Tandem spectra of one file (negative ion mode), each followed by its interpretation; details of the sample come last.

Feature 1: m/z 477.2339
strong (>30%): 59.0139 [C2H3O2-] 97.0657 [C6H9O-] 99.0450 [C5H7O2-] 113.0608 [C6H9O2-]
medium (5-30%): 133.1773 342.6704
Annotation: Tentative composition C22H37O11-. (p = 0.62) The spectrum may be mixed. RT 14.1 min. CE 30.

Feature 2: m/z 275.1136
strong (>30%): 59.0139 [C2H3O2-] 143.0719 [C7H11O3- (C5H8O4 lost)] 268.2701 275.1158 [C12H19O7- precursor]
medium (5-30%): 247.8186
Annotation: Tentative composition C12H19O7-. (p = 0.89) The spectrum may be mixed. RT 14.1 min. CE 30.

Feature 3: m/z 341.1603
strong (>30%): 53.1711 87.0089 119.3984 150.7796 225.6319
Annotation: Ion formula C17H25O7-; adduct and structure open. This scan alone may not settle the call. Much of the strong signal is not assigned to this ion. The spectrum may be mixed. RT 14.1 min. CE 30.

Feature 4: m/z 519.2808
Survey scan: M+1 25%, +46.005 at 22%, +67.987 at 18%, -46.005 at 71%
strong (>30%): 59.0139 [C2H3O2-] 71.4603 113.0612 [C6H9O2-] 392.5915
Annotation: Ion formula C25H43O11-; adduct and structure open. This ion alone may not settle the call. (p = 0.93). RT 14.1 min. CE 30.

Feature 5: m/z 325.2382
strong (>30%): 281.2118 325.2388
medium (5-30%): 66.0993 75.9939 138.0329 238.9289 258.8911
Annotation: Tentative composition C19H33O4-. This scan alone may not settle the call. The spectrum may be mixed. RT 14.1 min. CE 30.

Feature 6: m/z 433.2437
strong (>30%): 59.0136 [C2H3O2-] 87.0084 [C3H3O3-] 244.9771
medium (5-30%): 69.9186
Annotation: Tentative composition C21H37O9-. This scan alone may not settle the call. (p = 0.82) The spectrum may be mixed. RT 14.1 min. CE 30.

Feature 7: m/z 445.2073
strong (>30%): 59.0137 [C2H3O2-]
medium (5-30%): 55.9773 57.0347 [C3H5O-] 99.0454 [C5H7O2-] 113.0598 [C6H9O2-] 151.8152 184.0370 [C8H8O5-•]
Annotation: Tentative composition C21H33O10-. (p = 0.62) The spectrum may be mixed. RT 14.1 min. CE 30.

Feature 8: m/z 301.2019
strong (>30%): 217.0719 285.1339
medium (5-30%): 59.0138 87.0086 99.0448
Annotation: Tentative composition C16H29O5-. This ion alone may not settle the call. The spectrum may be mixed. RT 14.1 min. CE 30.

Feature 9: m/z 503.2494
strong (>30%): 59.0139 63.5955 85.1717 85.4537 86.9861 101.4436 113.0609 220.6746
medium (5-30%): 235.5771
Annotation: Tentative composition C24H39O11-. This ion alone may not settle the call. Much of the strong signal is not assigned to this ion. The spectrum may be mixed. RT 14.1 min. CE 30.

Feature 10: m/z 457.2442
strong (>30%): 59.0139 [C2H3O2-]
medium (5-30%): 57.0347 [C3H5O-] 159.3774 304.2815
Annotation: Tentative composition C23H37O9-. This scan alone may not settle the call. (p = 0.85) The spectrum may be mixed. RT 14.1 min. CE 30.

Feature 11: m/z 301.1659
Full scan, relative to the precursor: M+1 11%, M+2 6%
strong (>30%): 301.1660 [C15H25O6- precursor]
medium (5-30%): 217.0721 [C9H13O6- (C6H12 lost)] 285.1346 [C14H21O6- (CH4 lost)]
weak (<5%): 57.0345 [C3H5O-] 59.0138 [C2H3O2-] 87.0084 [C3H3O3-]
Annotation: Ion formula C15H25O6-; adduct and structure open. This scan alone may not settle the call. (p = 0.98). RT 14.1 min. CE 30.

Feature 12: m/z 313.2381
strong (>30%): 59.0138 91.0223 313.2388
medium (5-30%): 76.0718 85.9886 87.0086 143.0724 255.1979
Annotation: Ion formula C18H33O4-; adduct and structure open. This scan alone may not settle the call. The spectrum may be mixed. RT 14.1 min. CE 30.

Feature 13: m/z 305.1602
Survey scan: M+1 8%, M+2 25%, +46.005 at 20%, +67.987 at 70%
strong (>30%): 59.0138 [C2H3O2-]
medium (5-30%): 106.9268 113.0610 [C6H9O2- (C8H16O5 lost)] 193.0490
Annotation: Tentative composition C14H25O7-. (p = 0.64). RT 14.1 min. CE 30.

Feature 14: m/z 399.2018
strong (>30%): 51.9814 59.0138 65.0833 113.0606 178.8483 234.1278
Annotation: Tentative composition C20H31O8-. The spectrum may be mixed. RT 14.1 min. CE 30.

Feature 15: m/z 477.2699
strong (>30%): 59.0139 [C2H3O2-] 113.0613 [C6H9O2-]
medium (5-30%): 56.0884 97.0663 [C6H9O-] 207.7181
Annotation: Ion formula C23H41O10-; adduct and structure open. This ion alone may not settle the call. (p = 0.90) The spectrum may be mixed. RT 14.1 min. CE 30.

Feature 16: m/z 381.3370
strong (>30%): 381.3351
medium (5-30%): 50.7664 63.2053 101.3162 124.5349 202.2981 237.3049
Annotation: Tentative composition C24H45O3-. This scan alone may not settle the call. The spectrum may be mixed. RT 14.1 min. CE 30.

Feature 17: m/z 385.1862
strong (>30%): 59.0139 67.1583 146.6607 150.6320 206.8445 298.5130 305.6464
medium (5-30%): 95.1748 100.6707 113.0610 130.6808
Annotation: Ion formula C19H29O8-; adduct and structure open. Much of the strong signal is not assigned to this ion. The spectrum may be mixed. RT 14.1 min. CE 30.

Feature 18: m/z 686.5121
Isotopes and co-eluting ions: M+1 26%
strong (>30%): 253.2169 [C16H29O2-]
medium (5-30%): 86.7694 106.5277 140.1992 633.6318
Annotation: Tentatively the lipid PC O-30:2 (C38H74NO7P, [M-H]-). This scan alone may not settle the call. (p = 0.67). RT 14.1 min. CE 30.

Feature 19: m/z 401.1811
strong (>30%): 59.0138 [C2H3O2-]
medium (5-30%): 66.2279 87.0097 [C3H3O3-] 208.0556 315.4239
Annotation: Tentative composition C19H29O9-. (p = 0.85) The spectrum may be mixed. RT 14.1 min. CE 30.

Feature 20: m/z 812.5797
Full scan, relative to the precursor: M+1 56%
strong (>30%): 305.2484 [C20H33O2-]
medium (5-30%): 305.2879 308.3484 812.5863 [C45H83NO9P- precursor]
Annotation: Likely the lipid PC O-36:4 (C44H82NO7P, [M+HCOO]-). (p = 0.72). RT 14.1 min. CE 30.

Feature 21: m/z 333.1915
strong (>30%): 59.0138 [C2H3O2-] 87.0088 [C3H3O3-]
medium (5-30%): 113.0606 [C6H9O2-] 116.9666 125.1456 132.1036
Annotation: Ion formula C16H29O7-; adduct and structure open. This scan alone may not settle the call. (p = 0.91) The spectrum may be mixed. RT 14.1 min. CE 30.

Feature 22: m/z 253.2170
strong (>30%): 209.1550 [C13H21O2- (C3H8 lost)] 253.2164 [C16H29O2- precursor]
medium (5-30%): 51.6086 53.4458 53.5791 53.6006 84.9924 101.6455 131.3808
Annotation: Ion formula C16H29O2-; adduct and structure open. This scan alone may not settle the call. (p = 0.98) The spectrum may be mixed. RT 14.1 min. CE 30.

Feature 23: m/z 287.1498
strong (>30%): 59.0138 [C2H3O2-]
medium (5-30%): 185.9629 203.9735 227.9729
weak (<5%): 87.0091 228.9794
Annotation: Tentative composition C14H23O6-. (p = 0.57) The spectrum may be mixed. RT 14.1 min. CE 30.

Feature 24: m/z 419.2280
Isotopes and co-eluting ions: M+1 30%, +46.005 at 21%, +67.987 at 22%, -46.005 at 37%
strong (>30%): 59.0139 [C2H3O2-] 97.0657 [C6H9O-] 113.0607 [C6H9O2-] 164.1745 412.8333
medium (5-30%): 368.3794
Annotation: Tentative composition C20H35O9-. This scan alone may not settle the call. (p = 0.78). RT 14.1 min. CE 30.

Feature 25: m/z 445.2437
strong (>30%): 59.0139 [C2H3O2-] 445.2449 [C22H37O9- precursor]
medium (5-30%): 76.1299 85.3976 87.0089 [C3H3O3-]
Annotation: Tentative composition C22H37O9-. (p = 0.75) The spectrum may be mixed. RT 14.1 min. CE 30.

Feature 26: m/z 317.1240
strong (>30%): 59.0138 [C2H3O2-] 99.0453 [C5H7O2-]
medium (5-30%): 57.0345 [C3H5O-] 87.0091 [C3H3O3-] 113.0608 [C6H9O2-] 141.9023 179.0697 183.1566 257.1387
Annotation: Tentative composition C14H21O8-. (p = 0.57) The spectrum may be mixed. RT 14.1 min. CE 30.

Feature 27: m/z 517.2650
strong (>30%): 59.0139 [C2H3O2-] 99.0455 [C5H7O2-] 129.0216 150.1205 427.4759
Annotation: Tentative composition C25H41O11-. (p = 0.64) The spectrum may be mixed. RT 14.1 min. CE 30.

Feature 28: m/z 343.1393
strong (>30%): 59.0140 [C2H3O2-] 111.0458 [C6H7O2-]
medium (5-30%): 56.6330
Annotation: Ion formula C16H23O8-; adduct and structure open. (p = 0.94) The spectrum may be mixed. RT 14.1 min. CE 30.

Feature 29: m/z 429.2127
strong (>30%): 59.0138 [C2H3O2-] 87.0086 [C3H3O3-]
medium (5-30%): 205.9465 303.0611
Annotation: Tentative composition C21H33O9-. This scan alone may not settle the call. (p = 0.87) The spectrum may be mixed. RT 14.1 min. CE 30.

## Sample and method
Mass spectrometer: Thermo Orbitrap ID-X Tribrid
Sample: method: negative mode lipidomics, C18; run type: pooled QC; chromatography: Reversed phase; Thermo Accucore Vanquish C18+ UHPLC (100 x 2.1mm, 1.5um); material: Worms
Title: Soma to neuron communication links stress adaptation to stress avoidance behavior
